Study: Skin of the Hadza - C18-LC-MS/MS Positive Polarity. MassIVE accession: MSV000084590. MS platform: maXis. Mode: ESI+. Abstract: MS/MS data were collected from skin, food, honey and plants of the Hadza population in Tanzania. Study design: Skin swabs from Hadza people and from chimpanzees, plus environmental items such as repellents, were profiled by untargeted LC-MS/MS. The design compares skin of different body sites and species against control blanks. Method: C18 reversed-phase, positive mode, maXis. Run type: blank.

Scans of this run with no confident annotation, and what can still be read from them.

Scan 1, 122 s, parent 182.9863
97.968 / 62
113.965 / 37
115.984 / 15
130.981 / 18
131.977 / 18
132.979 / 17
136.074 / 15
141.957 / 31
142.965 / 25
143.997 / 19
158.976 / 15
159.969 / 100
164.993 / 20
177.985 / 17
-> Likely inorganic or metal-containing ion.

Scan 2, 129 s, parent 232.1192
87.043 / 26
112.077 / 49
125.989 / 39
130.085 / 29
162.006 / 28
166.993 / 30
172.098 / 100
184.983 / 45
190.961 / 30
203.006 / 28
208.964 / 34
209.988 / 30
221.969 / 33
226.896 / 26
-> Ion formula probably C10H18NO5+. Some main peaks are unassigned, so the spectrum may be mixed.

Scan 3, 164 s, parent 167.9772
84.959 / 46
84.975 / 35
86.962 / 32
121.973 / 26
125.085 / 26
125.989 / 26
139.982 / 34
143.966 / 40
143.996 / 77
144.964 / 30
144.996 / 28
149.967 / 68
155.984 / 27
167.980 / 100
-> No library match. No confident formula. Neutral losses: H2O to 149.967, CO to 139.982.

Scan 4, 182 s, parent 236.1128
105.073 / 8
112.073 / 6
117.056 / 11 "C5H9O3+"
136.001 / 2
140.996 / 9
159.066 / 100 "C7H11O4+"
160.065 / 21
160.815 / 6
177.974 / 11
196.024 / 14
206.919 / 6
212.997 / 8
219.169 / 8
-> Ion formula probably C9H18NO6+. This scan alone may not settle the call.
Ranked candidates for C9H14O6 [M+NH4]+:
  21% triacetin, CC(=O)OCC(COC(C)=O)OC(C)=O
  79% none of these

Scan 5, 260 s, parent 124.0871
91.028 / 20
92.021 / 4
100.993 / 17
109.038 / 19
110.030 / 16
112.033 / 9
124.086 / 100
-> C6H10N3+; most likely C6H9N3 as [M+H]+. No structure assigned.

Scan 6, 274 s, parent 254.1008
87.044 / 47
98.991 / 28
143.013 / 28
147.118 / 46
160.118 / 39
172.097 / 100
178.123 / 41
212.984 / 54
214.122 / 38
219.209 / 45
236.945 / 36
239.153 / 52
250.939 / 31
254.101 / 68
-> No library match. No confident formula. Fragments with one fitting formula: 87.044 C4H7O2+.

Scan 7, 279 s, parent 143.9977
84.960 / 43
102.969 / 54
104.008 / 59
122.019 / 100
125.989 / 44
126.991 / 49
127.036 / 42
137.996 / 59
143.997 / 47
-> Likely inorganic or metal-containing ion. This scan alone may not settle the call.

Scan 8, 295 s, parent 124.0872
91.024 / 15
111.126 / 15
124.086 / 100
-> The ion is C6H10N3+. This scan alone may not settle the call.

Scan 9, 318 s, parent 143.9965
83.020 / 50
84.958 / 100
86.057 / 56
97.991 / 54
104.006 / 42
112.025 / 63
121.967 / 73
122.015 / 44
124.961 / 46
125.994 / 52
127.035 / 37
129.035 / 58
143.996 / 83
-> Likely inorganic or metal-containing ion. This scan alone may not settle the call.

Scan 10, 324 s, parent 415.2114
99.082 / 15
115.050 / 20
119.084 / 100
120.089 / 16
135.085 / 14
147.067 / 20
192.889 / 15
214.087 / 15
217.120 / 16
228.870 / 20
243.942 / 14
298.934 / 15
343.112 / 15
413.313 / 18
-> Ion formula probably C24H31O6+. Some main peaks are unassigned, so the spectrum may be mixed.

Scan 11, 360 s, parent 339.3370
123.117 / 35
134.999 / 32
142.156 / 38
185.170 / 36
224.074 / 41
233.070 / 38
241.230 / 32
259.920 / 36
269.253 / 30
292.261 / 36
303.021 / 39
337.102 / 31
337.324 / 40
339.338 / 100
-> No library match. No confident formula. Fragments with one fitting formula: 123.117 C9H15+.

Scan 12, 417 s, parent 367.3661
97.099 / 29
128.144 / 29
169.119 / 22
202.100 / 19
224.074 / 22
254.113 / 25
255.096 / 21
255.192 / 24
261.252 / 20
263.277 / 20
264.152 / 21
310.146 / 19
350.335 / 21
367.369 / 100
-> Ion formula probably C23H47N2O+. This scan alone may not settle the call. Some main peaks are unassigned, so the spectrum may be mixed.

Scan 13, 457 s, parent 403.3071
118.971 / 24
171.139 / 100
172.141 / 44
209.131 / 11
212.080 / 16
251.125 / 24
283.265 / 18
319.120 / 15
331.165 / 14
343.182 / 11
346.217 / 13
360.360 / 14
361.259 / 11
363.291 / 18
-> Tentatively Triethylene glycol bis(2-ethylhexanoate), CCCCC(CC)C(=O)OCCOCCOCCOC(=O)C(CC)CCCC or a related isomer (C22H42O6, [M+H]+). Some main peaks are unassigned, so the spectrum may be mixed.

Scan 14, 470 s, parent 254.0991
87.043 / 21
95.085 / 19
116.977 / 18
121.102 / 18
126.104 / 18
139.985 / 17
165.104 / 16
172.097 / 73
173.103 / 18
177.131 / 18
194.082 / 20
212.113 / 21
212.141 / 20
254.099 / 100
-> Ion formula probably C10H17NNaO5+. This scan alone may not settle the call.

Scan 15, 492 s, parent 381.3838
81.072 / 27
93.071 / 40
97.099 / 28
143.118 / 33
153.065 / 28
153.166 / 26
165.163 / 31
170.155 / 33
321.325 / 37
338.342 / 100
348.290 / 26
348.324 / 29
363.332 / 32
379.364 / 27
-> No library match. Tentative formulas, best first: C24H49N2O+ (score 0.21, explains 44%). Fragments with one fitting formula: 93.071 C7H9+.

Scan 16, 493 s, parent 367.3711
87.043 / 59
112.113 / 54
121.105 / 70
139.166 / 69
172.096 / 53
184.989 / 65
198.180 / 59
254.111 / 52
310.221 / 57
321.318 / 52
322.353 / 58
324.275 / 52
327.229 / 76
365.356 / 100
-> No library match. No confident formula. Fragments with one fitting formula: 112.113 C7H14N+, 87.043 C4H7O2+.

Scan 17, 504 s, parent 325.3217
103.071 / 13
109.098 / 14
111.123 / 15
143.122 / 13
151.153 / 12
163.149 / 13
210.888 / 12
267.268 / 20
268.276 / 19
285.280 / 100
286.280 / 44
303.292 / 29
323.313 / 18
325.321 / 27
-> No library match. No confident formula.

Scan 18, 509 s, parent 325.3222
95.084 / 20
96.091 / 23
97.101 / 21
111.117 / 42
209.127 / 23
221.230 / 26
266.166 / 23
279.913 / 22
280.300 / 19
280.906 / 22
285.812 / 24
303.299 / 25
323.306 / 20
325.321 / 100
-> Ion formula probably C20H41N2O+. Some main peaks are unassigned, so the spectrum may be mixed.

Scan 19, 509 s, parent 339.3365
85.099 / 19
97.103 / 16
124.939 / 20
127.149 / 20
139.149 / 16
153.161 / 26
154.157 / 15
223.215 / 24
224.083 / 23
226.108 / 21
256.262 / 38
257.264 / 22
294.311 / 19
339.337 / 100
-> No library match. No confident formula. Fragments with one fitting formula: 139.149 C10H19+, 127.149 C9H19+, 97.103 C7H13+.

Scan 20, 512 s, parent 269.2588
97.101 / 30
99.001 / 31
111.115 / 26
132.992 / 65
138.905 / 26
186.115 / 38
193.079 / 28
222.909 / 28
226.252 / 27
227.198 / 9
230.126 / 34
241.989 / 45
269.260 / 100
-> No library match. No confident formula. Neutral losses: HNCO to 226.252. Fragments with one fitting formula: 97.101 C7H13+.

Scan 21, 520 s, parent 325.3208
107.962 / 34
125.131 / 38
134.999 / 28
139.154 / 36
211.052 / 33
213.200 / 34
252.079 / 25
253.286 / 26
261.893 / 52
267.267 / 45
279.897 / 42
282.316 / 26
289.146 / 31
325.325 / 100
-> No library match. No confident formula. Neutral losses: HNCO to 282.316.

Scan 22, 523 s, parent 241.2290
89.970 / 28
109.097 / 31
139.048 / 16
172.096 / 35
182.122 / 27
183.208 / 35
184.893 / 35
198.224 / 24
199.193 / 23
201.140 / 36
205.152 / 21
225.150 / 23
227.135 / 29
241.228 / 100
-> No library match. No confident formula. Neutral losses: HNCO to 198.224.

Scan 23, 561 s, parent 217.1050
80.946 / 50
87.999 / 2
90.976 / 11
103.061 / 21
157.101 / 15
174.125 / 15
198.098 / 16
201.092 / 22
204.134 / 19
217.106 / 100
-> Likely inorganic or metal-containing ion. This scan alone may not settle the call.
